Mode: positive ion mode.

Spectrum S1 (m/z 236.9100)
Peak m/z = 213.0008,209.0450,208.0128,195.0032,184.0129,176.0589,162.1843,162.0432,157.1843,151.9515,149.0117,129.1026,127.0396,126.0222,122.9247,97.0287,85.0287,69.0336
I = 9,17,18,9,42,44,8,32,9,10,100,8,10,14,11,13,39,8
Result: No annotation. Eluted at 0.2 min.

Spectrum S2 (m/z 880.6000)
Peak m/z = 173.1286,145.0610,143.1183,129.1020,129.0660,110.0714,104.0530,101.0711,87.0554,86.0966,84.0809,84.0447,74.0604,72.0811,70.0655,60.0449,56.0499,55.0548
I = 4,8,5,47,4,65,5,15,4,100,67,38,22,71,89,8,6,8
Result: Low-mass fragments fit 145.0610 C5H9N2O3+, 143.1183 C7H15N2O+, 110.0714 C5H8N3+, 101.0711 C4H9N2O+, 86.0966 C5H12N+, 84.0809 C5H10N+, 84.0447 C4H6NO+, 74.0604 C3H8NO+, 72.0811 C4H10N+, 70.0655 C4H8N+, 60.0449 C2H6NO+, 56.0499 C3H6N+, 55.0548 C4H7+. Often a marker: 110.0714 (histidine immonium), 86.0966 (leucine or isoleucine immonium), 84.0809 (lysine or pipecolate immonium); isomers are possible. Eluted at 3.7 min.

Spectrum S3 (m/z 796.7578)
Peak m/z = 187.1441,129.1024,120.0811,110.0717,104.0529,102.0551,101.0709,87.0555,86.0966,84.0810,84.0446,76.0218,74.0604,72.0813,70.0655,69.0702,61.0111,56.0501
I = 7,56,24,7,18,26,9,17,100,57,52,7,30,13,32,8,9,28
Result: Low-mass fragments fit 129.1024 C6H13N2O+, 120.0811 C8H10N+, 102.0551 C4H8NO2+, 101.0709 C4H9N2O+, 87.0555 C3H7N2O+, 86.0966 C5H12N+, 84.0810 C5H10N+, 84.0446 C4H6NO+, 74.0604 C3H8NO+, 72.0813 C4H10N+, 70.0655 C4H8N+, 69.0702 C5H9+, 56.0501 C3H6N+. Often a marker: 120.0811 (phenylalanine immonium), 86.0966 (leucine or isoleucine immonium), 84.0810 (lysine or pipecolate immonium); isomers are possible. Eluted at 4.1 min.

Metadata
Organism: Mus musculus
Instrument: Q Exactive
Extract: methanol-water (1:1)
Method: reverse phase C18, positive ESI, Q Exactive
Material: liver
Title: ABX 3D Mouse Plates 1-16
MassIVE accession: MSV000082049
